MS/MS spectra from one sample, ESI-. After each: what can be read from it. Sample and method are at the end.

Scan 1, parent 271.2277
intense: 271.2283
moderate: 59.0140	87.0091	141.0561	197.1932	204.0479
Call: Best ion formula, uncertain: C16H31O3-. A better scan would help confirm this. The spectrum may be mixed. Eluted at 142 s. Energy setting: 30.

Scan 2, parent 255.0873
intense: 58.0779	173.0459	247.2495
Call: Best ion formula, uncertain: C12H15O6-. Estimated probability 0.54. The spectrum may be mixed. Eluted at 144 s. Energy setting: 30.
Peak formulas, by exact mass: m/z 173.0459 C7H9O5- (loss of C5H6O)

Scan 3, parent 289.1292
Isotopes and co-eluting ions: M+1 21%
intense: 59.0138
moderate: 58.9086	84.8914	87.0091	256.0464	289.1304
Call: The ion is C13H21O7-. A better scan would help confirm this. Estimated probability 0.95. Eluted at 143 s. Energy setting: 30.
Peak formulas, by exact mass: m/z 289.1304 C13H21O7- precursor | m/z 87.0091 C3H3O3- | m/z 59.0138 C2H3O2-

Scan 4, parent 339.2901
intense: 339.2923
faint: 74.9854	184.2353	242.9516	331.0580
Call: Best ion formula, uncertain: C21H39O3-. The spectrum may be mixed. Eluted at 142 s. Energy setting: 30.

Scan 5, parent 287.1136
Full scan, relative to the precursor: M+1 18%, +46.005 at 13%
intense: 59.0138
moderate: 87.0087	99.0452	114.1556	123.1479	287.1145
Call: Best ion formula, uncertain: C13H19O7-. Estimated probability 0.56. Eluted at 142 s. Energy setting: 30.
Peak formulas, by exact mass: m/z 287.1145 C13H19O7- precursor | m/z 99.0452 C5H7O2- (loss of C8H12O5) | m/z 87.0087 C3H3O3- | m/z 59.0138 C2H3O2-

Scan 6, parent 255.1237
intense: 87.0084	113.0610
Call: Best ion formula, uncertain: C13H19O5-. A better scan would help confirm this. Estimated probability 0.88. The spectrum may be mixed. Eluted at 142 s. Energy setting: 30.
Peak formulas, by exact mass: m/z 113.0610 C6H9O2- (loss of C7H10O3) | m/z 87.0084 C3H3O3- (loss of C10H16O2)

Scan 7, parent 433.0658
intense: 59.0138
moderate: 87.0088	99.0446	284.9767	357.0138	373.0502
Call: No formula scored well. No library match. The spectrum may be mixed. Eluted at 143 s. Energy setting: 30.

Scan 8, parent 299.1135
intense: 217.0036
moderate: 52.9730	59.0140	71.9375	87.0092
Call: The ion is C14H19O7-. Another ion of the same compound would help confirm this. The spectrum may be mixed. Eluted at 142 s. Energy setting: 30.

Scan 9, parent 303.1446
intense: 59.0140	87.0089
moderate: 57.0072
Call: The ion is C14H23O7-. A better scan would help confirm this. Estimated probability 0.90. The spectrum may be mixed. Eluted at 143 s. Energy setting: 30.
Peak formulas, by exact mass: m/z 87.0089 C3H3O3- | m/z 59.0140 C2H3O2-

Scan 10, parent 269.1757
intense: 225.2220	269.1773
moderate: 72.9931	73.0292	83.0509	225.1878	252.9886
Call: Best ion formula, uncertain: C15H25O4-. The spectrum may be mixed. Eluted at 143 s. Energy setting: 30.

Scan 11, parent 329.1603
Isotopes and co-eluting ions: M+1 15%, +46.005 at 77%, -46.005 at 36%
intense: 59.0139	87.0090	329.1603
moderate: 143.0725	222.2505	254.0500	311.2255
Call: Best ion formula, uncertain: C16H25O7-. A better scan would help confirm this. Estimated probability 0.82. Eluted at 143 s. Energy setting: 30.
Peak formulas, by exact mass: m/z 329.1603 C16H25O7- precursor | m/z 87.0090 C3H3O3- | m/z 59.0139 C2H3O2-

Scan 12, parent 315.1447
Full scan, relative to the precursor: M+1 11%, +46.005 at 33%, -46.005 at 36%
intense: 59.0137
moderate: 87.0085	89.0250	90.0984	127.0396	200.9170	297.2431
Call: The ion is C15H23O7-. A better scan would help confirm this. Estimated probability 0.95. Eluted at 143 s. Energy setting: 30.
Peak formulas, by exact mass: m/z 127.0396 C6H7O3- (loss of C9H16O4) | m/z 89.0250 C3H5O3- | m/z 87.0085 C3H3O3- | m/z 59.0137 C2H3O2-

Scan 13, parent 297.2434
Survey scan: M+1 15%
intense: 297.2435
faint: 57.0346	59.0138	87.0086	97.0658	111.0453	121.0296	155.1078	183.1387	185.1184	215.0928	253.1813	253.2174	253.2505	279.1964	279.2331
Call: Likely formula C18H34O3 ([M-H]-, ion C18H33O3-). Estimated probability 0.87. Eluted at 142 s. Energy setting: 30.
Peak formulas, by exact mass: m/z 297.2435 C18H33O3- precursor | m/z 279.2331 C18H31O2- (loss of H2O) | m/z 253.2174 C16H29O2- (loss of C2H4O) | m/z 253.1813 C15H25O3- (loss of C3H8) | m/z 185.1184 C10H17O3- (loss of C8H16) | m/z 183.1387 C11H19O2- (loss of C7H14O) | m/z 155.1078 C9H15O2- (loss of C9H18O) | m/z 111.0453 C6H7O2- (loss of C12H26O) | m/z 97.0658 C6H9O- | m/z 87.0086 C3H3O3- | m/z 59.0138 C2H3O2- | m/z 57.0346 C3H5O-

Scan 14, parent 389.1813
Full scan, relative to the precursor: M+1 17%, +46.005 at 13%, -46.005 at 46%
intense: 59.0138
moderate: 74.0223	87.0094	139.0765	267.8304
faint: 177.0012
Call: Best ion formula, uncertain: C18H29O9-. Estimated probability 0.77. Eluted at 143 s. Energy setting: 30.
Peak formulas, by exact mass: m/z 139.0765 C8H11O2- | m/z 87.0094 C3H3O3- | m/z 59.0138 C2H3O2-

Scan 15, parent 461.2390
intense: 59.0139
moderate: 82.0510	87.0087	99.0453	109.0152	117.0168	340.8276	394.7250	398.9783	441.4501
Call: Best ion formula, uncertain: C22H37O10-. Estimated probability 0.66. The spectrum may be mixed. Eluted at 142 s. Energy setting: 30.
Peak formulas, by exact mass: m/z 99.0453 C5H7O2- | m/z 87.0087 C3H3O3- | m/z 59.0139 C2H3O2-

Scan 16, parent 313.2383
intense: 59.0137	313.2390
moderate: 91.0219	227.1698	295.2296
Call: The ion is C18H33O4-. A better scan would help confirm this. Estimated probability 0.97. The spectrum may be mixed. Eluted at 142 s. Energy setting: 30.
Peak formulas, by exact mass: m/z 313.2390 C18H33O4- precursor | m/z 59.0137 C2H3O2-

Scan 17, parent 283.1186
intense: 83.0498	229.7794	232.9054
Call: Best ion formula, uncertain: C14H19O6-. A better scan would help confirm this. The spectrum may be mixed. Eluted at 142 s. Energy setting: 30.

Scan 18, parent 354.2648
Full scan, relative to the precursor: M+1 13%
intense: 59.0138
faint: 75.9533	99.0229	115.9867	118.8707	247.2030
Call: Best ion formula, uncertain: C20H36NO4-. Estimated probability 0.59. Eluted at 142 s. Energy setting: 30.
Peak formulas, by exact mass: m/z 59.0138 C2H3O2-

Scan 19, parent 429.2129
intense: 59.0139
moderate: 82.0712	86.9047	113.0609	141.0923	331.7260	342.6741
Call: Best ion formula, uncertain: C21H33O9-. A better scan would help confirm this. Estimated probability 0.86. The spectrum may be mixed. Eluted at 143 s. Energy setting: 30.
Peak formulas, by exact mass: m/z 141.0923 C8H13O2- | m/z 113.0609 C6H9O2- | m/z 59.0139 C2H3O2-

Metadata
Source: Caenorhabditis elegans
MS platform: Thermo Orbitrap ID-X Tribrid
Material: whole worms (day 1 adults)
Medium: NGM plates with OP50, 51 mM NaCl
Method: negative mode lipidomics, C18
Genotype: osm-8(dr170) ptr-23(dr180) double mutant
Time: day 1 adult
Sample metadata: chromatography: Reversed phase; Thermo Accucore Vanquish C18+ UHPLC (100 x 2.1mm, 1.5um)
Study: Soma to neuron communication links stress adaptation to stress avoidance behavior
